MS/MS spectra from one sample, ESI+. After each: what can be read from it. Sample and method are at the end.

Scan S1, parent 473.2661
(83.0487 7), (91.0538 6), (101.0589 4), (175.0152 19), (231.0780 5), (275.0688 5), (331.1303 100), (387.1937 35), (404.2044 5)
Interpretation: Fragments with one fitting formula: 91.0538 C7H7+, 83.0487 C5H7O+. No confident formula. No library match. Retention time: 581 s.

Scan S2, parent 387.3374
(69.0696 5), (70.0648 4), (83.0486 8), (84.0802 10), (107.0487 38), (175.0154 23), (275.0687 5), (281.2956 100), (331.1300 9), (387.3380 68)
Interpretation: C25H43N2O+; most likely C25H42N2O as [M+H]+. No structure assigned. Estimated probability 0.72. Retention time: 581 s.
Peaks:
  69.0696: C5H9+
  83.0486: C5H7O+
  84.0802: C5H10N+
  107.0487: C7H7O+
  281.2956: C18H37N2+ (C7H6O lost)
  387.3380: precursor

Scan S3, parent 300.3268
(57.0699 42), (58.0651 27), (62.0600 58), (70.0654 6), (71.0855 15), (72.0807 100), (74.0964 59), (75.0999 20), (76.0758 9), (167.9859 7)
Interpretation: C19H42NO+; most likely C19H41NO as [M+H]+. No structure assigned. Estimated probability 0.73. Retention time: 591 s.
Peaks:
  57.0699: C4H9+
  58.0651: C3H8N+
  62.0600: C2H8NO+
  70.0654: C4H8N+
  71.0855: C5H11+
  72.0807: C4H10N+
  74.0964: C4H12N+
  76.0758: C3H10NO+

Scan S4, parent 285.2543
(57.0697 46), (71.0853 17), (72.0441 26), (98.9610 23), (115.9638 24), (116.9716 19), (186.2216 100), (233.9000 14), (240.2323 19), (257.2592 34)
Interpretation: Ion formula probably C16H33N2O2+. Estimated probability 0.82. Retention time: 594 s.
Chance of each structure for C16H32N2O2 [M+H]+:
  2-acetamido-N-dodecylacetamide, CCCCCCCCCCCCNC(=O)CNC(C)=O 0.14
  N'-dodecylbutanediamide, CCCCCCCCCCCCNC(=O)CCC(N)=O 0.06
  something else 0.80
Peaks:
  57.0697: C4H9+
  71.0853: C5H11+
  72.0441: C3H6NO+
  186.2216: C12H28N+ (C4H5NO2 lost)
  240.2323: C15H30NO+ (CH3NO lost)
  257.2592: C15H33N2O+ (CO lost)

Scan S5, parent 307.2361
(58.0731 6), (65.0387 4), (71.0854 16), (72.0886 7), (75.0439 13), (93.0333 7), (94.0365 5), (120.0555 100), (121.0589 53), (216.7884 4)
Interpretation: Ion formula probably C16H32N2NaO2+. Another ion of the same compound would help confirm this. Retention time: 595 s.

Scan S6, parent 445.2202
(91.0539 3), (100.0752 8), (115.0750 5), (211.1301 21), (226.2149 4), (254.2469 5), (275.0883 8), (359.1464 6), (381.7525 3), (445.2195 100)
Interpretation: Ion formula probably C23H34NaO7+. Estimated probability 0.53. Retention time: 599 s.
Peaks:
  91.0539: C7H7+
  115.0750: C6H11O2+
  211.1301: C10H20NaO3+
  275.0883: C13H16NaO5+ (C10H18O2 lost)
  359.1464: C18H24NaO6+ (C5H10O lost)
  445.2195: precursor

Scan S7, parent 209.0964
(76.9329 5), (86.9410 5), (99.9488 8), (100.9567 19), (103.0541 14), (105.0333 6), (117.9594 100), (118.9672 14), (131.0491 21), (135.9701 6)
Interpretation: Ion formula probably C15H13O+. The call may need more than this one scan. Some main peaks are unassigned, so the spectrum may be mixed. Retention time: 600 s.

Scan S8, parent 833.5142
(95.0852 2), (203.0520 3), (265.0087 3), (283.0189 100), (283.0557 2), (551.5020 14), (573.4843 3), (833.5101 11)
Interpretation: Probably PI 32:0, C41H79O13P, as [M+Na]+. Estimated probability 0.76. Retention time: 611 s.
Peaks:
  283.0189: C6H13NaO9P+
  833.5101: precursor

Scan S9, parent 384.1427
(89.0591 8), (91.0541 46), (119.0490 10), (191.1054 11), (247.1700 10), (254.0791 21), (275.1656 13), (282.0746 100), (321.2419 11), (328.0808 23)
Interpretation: Composition C19H21F3NO4+; not identified further. Retention time: 626 s.

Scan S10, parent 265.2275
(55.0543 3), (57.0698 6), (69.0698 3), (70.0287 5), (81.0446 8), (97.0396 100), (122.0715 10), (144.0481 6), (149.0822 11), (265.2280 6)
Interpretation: Ion formula probably C16H29N2O+. Estimated probability 0.64. Retention time: 632 s.
Peaks:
  57.0698: C4H9+
  70.0287: C3H4NO+ (C13H25N lost)
  81.0446: C4H5N2+ (C12H24O lost)
  97.0396: C4H5N2O+ (C12H24 lost)
  265.2280: precursor

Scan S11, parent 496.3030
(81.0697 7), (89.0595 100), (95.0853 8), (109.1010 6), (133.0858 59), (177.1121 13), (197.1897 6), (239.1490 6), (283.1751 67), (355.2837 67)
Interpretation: Ion formula probably C23H47NO8P+. Estimated probability 0.58. Retention time: 640 s.
Peaks:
  81.0697: C6H9+
  89.0595: C4H9O2+
  95.0853: C7H11+
  109.1010: C8H13+
  133.0858: C6H13O3+
  177.1121: C8H17O4+
  197.1897: C13H25O+
  355.2837: C21H39O4+ (C2H8NO4P lost)

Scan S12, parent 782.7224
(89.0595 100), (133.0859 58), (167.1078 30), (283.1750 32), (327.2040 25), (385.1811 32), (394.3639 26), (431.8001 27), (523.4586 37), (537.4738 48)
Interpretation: Ion formula probably C48H96NO6+. Estimated probability 0.79. Retention time: 707 s.

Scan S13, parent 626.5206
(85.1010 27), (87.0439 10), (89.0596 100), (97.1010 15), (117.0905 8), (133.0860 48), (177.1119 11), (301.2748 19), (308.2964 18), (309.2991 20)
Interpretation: Tentatively CCCCCCCCCCCCCCCCCOCCOCCOCCOCCOCCOCCOCCOCCO or a related isomer (C33H68O9, [M+NH4]+). Estimated probability 0.52. Retention time: 714 s.
Chance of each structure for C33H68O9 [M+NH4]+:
  CCCCCCCCCCCCCCCCOCCOCCOCCOCCOCCOCCOCCOCCOC 0.10
  CCCCCCCCCCCCCCCCCOCCOCCOCCOCCOCCOCCOCCOCCO 0.05
  something else 0.85
Peaks:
  85.1010: C6H13+
  87.0439: C4H7O2+
  97.1010: C7H13+
  117.0905: C6H13O2+

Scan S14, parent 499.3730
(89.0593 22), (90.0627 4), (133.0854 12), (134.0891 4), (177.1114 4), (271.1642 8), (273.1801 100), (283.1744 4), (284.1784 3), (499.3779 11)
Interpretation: Fragments with one fitting formula: 133.0854 C6H13O3+, 89.0593 C4H9O2+. Formula candidates: C27H51N2O6+ (score 0.09, explains 63%). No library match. Retention time: 723 s.

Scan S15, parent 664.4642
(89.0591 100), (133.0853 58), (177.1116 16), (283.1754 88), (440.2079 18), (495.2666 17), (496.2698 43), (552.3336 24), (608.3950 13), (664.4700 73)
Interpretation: Fragments with one fitting formula: 89.0591 C4H9O2+. Formula candidates: C34H66NO11+ (score 0.49, explains 68%). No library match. Retention time: 732 s.

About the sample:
Organism: Escherichia coli
Mass spectrometer: Orbitrap ID-X
Study design: Lasso peptide biosynthetic gene clusters were expressed in heterologous hosts (Burkholderia, Escherichia coli, Streptomyces coelicolor). Cultures were grown in different media and extracted with several methods, with empty-vector strains as controls.
Extract: butanol
Method: Orbitrap ID-X LC-MS/MS
Dataset: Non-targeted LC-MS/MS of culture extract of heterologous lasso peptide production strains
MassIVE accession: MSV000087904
